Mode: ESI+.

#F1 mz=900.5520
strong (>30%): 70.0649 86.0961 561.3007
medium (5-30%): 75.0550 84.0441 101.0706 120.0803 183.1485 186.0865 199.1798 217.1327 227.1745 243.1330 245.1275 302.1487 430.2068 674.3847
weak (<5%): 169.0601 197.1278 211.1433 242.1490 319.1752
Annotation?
Low-mass fragments fit 120.0803 C8H10N+, 101.0706 C4H9N2O+, 86.0961 C5H12N+, 84.0441 C4H6NO+, 75.0550 C2H7N2O+, 70.0649 C4H8N+. Possible markers: 120.0803 (phenylalanine immonium), 86.0961 (leucine or isoleucine immonium), 70.0649 (proline immonium). RT 2.5 min.

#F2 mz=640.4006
strong (>30%): 70.0650 [C4H8N+] 86.0962 [C5H12N+]
medium (5-30%): 72.0806 [C4H10N+] 84.0442 [C4H6NO+] 129.0655 [C5H9N2O2+] 141.1019 [C7H13N2O+] 169.0967 [C8H13N2O2+] 183.1487 [C10H19N2O+] 196.1441 [C10H18N3O+] 197.1280 [C10H17N2O2+] 211.1435 [C11H19N2O2+] 214.1544 [C10H20N3O2+] 242.1492 [C11H20N3O3+] 300.1909 [C14H26N3O4+] 341.2172 640.4010 [C30H54N7O8+ (precursor)]
weak (<5%): 83.0601 101.0707 [C4H9N2O+] 169.1329 199.1799 [C11H23N2O+] 203.1387 228.1337
What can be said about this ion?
C30H54N7O8+; most likely C30H53N7O8 as [M+H]+. No structure assigned. Confidence 0.89. RT 2.3 min.

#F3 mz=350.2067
strong (>30%): 86.0962 [C5H12N+] 120.0805 [C8H10N+] 233.1643 [C14H21N2O+]
medium (5-30%): 70.0650 [C4H8N+] 72.0807 [C4H10N+] 84.0806 [C5H10N+] 132.1016 [C6H14NO2+] 203.1386 [C9H19N2O3+] 235.1655 [C10H23N2O4+] 253.1654 261.1592 [C15H21N2O2+ loss of C3H7NO2]
weak (<5%): 69.0698 [C5H9+] 110.0710 129.1019 270.1917
What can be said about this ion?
Tentatively Phe-Ile-Ala, CCC(C)C(NC(=O)C(N)Cc1ccccc1)C(=O)NC(C)C(=O)O or a related isomer (C18H27N3O4, [M+H]+). Confidence 0.51. RT 2.2 min.
Possible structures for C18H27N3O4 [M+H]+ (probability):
Phe-Ile-Ala, CCC(C)C(NC(=O)C(N)Cc1ccccc1)C(=O)NC(C)C(=O)O (0.06)
Leu-Phe-Ala, CC(C)CC(N)C(=O)NC(Cc1ccccc1)C(=O)NC(C)C(=O)O (0.06)
Ile-Phe-Ala, CCC(C)C(N)C(=O)NC(Cc1ccccc1)C(=O)NC(C)C(=O)O (0.04)
Phe-Ala-Ile, CCC(C)C(NC(=O)C(C)NC(=O)C(N)Cc1ccccc1)C(=O)O (0.03)
none of these (0.81)

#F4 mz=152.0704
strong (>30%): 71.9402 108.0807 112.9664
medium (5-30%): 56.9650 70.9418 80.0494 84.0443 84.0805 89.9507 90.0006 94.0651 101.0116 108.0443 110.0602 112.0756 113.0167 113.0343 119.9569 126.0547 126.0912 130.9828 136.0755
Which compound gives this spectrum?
Ion formula probably C8H10NO2+. Some main peaks are unassigned, so the spectrum may be mixed. RT 6.0 min.

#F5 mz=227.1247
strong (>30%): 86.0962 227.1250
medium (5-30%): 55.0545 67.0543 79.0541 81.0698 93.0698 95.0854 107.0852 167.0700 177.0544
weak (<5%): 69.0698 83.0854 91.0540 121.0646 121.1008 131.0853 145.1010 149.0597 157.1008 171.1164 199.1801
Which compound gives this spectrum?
Low-mass fragments fit 167.0700 C9H11O3+, 86.0962 C5H12N+, 83.0854 C6H11+, 69.0698 C5H9+, 55.0545 C4H7+. Possible markers: 86.0962 (leucine or isoleucine immonium). RT 2.7 min.

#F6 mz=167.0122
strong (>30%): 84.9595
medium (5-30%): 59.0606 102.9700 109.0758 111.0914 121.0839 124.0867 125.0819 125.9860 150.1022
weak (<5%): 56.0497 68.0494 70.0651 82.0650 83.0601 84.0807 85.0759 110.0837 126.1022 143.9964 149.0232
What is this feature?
Low-mass fragments fit 59.0606 C2H7N2+. RT 3.7 min.

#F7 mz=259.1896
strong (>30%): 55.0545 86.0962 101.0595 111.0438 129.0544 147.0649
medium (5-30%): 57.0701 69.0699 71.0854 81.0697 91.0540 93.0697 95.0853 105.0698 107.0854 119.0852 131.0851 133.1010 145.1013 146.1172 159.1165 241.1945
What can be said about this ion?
Low-mass fragments fit 147.0649 C6H11O4+, 129.0544 C6H9O3+, 101.0595 C5H9O2+, 95.0853 C7H11+, 86.0962 C5H12N+, 81.0697 C6H9+, 71.0854 C5H11+, 69.0699 C5H9+, 57.0701 C4H9+, 55.0545 C4H7+. Possible markers: 86.0962 (leucine or isoleucine immonium). RT 2.9 min.

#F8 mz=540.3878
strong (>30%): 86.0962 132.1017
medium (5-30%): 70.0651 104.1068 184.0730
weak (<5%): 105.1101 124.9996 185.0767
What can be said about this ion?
Formula candidates: C30H54NO7+ (score 0.83, explains 77%). If right, neutral C30H53NO7, [M+H]+. Under C30H54NO7+: fragment formulas: 132.1017 C6H14NO2+, 104.1068 C5H14NO+, 86.0962 C5H12N+, 70.0651 C4H8N+. RT 2.7 min.

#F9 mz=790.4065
strong (>30%): 70.0650 [C4H8N+] 86.0961 [C5H12N+] 141.1018 [C7H13N2O+] 169.0966 [C8H13N2O2+] 421.2067
medium (5-30%): 70.0286 [C3H4NO+] 115.0862 [C5H11N2O+] 120.0804 [C8H10N+] 136.0753 [C8H10NO+] 141.0655 [C6H9N2O2+] 143.0811 [C6H11N2O2+] 182.0806 [C9H12NO3+] 195.0759 [C9H11N2O3+] 212.1024 [C9H14N3O3+] 228.1336 [C10H18N3O3+] 240.1335 [C11H18N3O3+] 266.1129 [C12H16N3O4+] 370.2072 521.2706 538.2972 592.3068 [C27H42N7O8+] 609.3327 [C27H45N8O8+]
What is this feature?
Ion formula probably C36H56N9O11+. Confidence 0.69. RT 2.2 min.

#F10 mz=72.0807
strong (>30%): 55.0545 [C4H7+ loss of NH3] 72.0807 [C4H10N+ (precursor)]
medium (5-30%): 57.0575
weak (<5%): 53.0388 55.0181 56.0496
Annotation?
Composition C4H10N+; not identified further. Confidence 1.00. RT 6.3 min.

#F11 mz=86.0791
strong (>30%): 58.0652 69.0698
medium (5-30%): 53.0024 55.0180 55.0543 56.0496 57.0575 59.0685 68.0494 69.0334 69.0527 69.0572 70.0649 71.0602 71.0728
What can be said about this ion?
Composition C4H9N2+; not identified further. The selected precursor is its M+1 isotope peak. Confidence 0.98. RT 4.3 min.

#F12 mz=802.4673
strong (>30%): 70.0650 [C4H8N+] 136.0753 [C8H10NO+] 489.2692
medium (5-30%): 86.0961 [C5H12N+] 98.0597 [C5H8NO+] 126.0546 [C6H8NO2+] 173.1280 [C8H17N2O2+] 233.1277 [C13H17N2O2+] 261.1227 [C14H17N2O3+] 295.1641 [C15H23N2O4+]
weak (<5%): 84.0441 [C4H6NO+] 110.0710 201.1228 279.1330 392.2170
Which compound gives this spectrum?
Ion formula probably C40H64N7O10+. Confidence 0.63. RT 2.5 min.

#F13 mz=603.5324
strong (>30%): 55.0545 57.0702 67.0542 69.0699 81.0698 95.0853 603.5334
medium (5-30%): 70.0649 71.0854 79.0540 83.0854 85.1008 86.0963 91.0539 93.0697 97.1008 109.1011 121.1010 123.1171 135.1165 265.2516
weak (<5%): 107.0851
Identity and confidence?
Low-mass fragments fit 135.1165 C10H15+, 123.1171 C9H15+, 121.1010 C9H13+, 109.1011 C8H13+, 107.0851 C8H11+, 97.1008 C7H13+, 95.0853 C7H11+, 93.0697 C7H9+, 91.0539 C7H7+, 86.0963 C5H12N+, 85.1008 C6H13+, 83.0854 C6H11+, 81.0698 C6H9+, 79.0540 C6H7+, 71.0854 C5H11+, 70.0649 C4H8N+, 69.0699 C5H9+, 67.0542 C5H7+, 57.0702 C4H9+, 55.0545 C4H7+. Possible markers: 86.0963 (leucine or isoleucine immonium), 70.0649 (proline immonium). RT 5.6 min.

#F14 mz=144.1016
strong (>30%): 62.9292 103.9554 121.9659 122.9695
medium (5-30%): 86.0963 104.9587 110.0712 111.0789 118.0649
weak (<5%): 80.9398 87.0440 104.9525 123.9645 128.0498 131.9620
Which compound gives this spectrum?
Ion formula probably C7H14NO2+. Some main peaks are unassigned, so the spectrum may be mixed. RT 4.6 min.

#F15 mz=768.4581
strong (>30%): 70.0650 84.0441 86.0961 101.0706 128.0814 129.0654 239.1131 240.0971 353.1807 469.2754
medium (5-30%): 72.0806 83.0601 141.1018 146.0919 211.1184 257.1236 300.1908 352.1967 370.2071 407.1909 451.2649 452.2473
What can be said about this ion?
Low-mass fragments fit 146.0919 C5H12N3O2+, 141.1018 C7H13N2O+, 129.0654 C5H9N2O2+, 128.0814 C5H10N3O+, 101.0706 C4H9N2O+, 86.0961 C5H12N+, 84.0441 C4H6NO+, 83.0601 C4H7N2+, 72.0806 C4H10N+, 70.0650 C4H8N+. Possible markers: 86.0961 (leucine or isoleucine immonium), 84.0441 (glutamate or glutamine fragment), 70.0650 (proline immonium). RT 2.3 min.

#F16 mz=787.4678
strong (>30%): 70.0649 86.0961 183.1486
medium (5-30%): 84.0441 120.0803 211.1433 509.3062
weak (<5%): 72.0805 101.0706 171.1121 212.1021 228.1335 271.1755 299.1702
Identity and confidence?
Low-mass fragments fit 120.0803 C8H10N+, 86.0961 C5H12N+, 84.0441 C4H6NO+, 70.0649 C4H8N+. Possible markers: 86.0961 (leucine or isoleucine immonium), 70.0649 (proline immonium). RT 2.4 min.

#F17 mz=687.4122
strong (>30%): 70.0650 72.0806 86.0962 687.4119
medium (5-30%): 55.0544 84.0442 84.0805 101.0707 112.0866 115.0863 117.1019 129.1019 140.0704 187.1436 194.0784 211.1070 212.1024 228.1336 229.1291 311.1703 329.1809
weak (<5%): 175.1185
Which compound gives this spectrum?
Low-mass fragments fit 140.0704 C7H10NO2+, 129.1019 C6H13N2O+, 117.1019 C5H13N2O+, 115.0863 C5H11N2O+, 112.0866 C5H10N3+, 101.0707 C4H9N2O+, 86.0962 C5H12N+, 84.0805 C5H10N+, 84.0442 C4H6NO+, 72.0806 C4H10N+, 70.0650 C4H8N+, 55.0544 C4H7+. Possible markers: 86.0962 (leucine or isoleucine immonium), 84.0442 (glutamate or glutamine fragment), 70.0650 (proline immonium). RT 2.1 min.

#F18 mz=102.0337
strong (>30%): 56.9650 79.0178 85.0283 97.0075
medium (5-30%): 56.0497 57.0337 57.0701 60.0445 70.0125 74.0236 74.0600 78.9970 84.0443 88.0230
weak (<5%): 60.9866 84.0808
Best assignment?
Not annotated. RT 7.5 min.

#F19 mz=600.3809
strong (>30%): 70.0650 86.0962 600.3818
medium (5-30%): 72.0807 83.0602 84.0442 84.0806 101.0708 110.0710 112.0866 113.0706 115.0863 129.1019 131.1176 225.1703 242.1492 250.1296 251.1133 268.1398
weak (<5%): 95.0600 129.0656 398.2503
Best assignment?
Formula candidates: C26H50N9O7+ (score 0.26, explains 100%). Low-mass fragments fit 131.1176 C6H15N2O+, 129.1019 C6H13N2O+, 115.0863 C5H11N2O+, 113.0706 C5H9N2O+, 112.0866 C5H10N3+, 110.0710 C5H8N3+, 101.0708 C4H9N2O+, 86.0962 C5H12N+, 84.0806 C5H10N+, 84.0442 C4H6NO+, 83.0602 C4H7N2+, 72.0807 C4H10N+, 70.0650 C4H8N+. Possible markers: 86.0962 (leucine or isoleucine immonium), 84.0806 (lysine or pipecolate immonium), 84.0442 (glutamate or glutamine fragment). RT 2.1 min.

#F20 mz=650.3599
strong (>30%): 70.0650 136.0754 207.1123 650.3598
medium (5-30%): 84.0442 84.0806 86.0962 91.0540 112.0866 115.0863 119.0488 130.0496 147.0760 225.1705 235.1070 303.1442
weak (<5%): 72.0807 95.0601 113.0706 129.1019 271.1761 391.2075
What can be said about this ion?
Formula candidates: C28H52N5O12+ (score 0.09, explains 100%). Low-mass fragments fit 147.0760 C5H11N2O3+, 136.0754 C8H10NO+, 130.0496 C5H8NO3+, 115.0863 C5H11N2O+, 112.0866 C5H10N3+, 91.0540 C7H7+, 86.0962 C5H12N+, 84.0806 C5H10N+, 84.0442 C4H6NO+, 70.0650 C4H8N+. Possible markers: 136.0754 (tyrosine immonium), 70.0650 (proline immonium). RT 2.1 min.

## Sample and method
Source: Mus musculus
Mass spectrometer: Q Exactive
Preparation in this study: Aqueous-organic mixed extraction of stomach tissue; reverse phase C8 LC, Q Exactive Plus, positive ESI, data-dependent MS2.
Material: stomach tissue
Method: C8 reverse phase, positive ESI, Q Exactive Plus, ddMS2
Dataset: Mice GIMap Stomach Positive
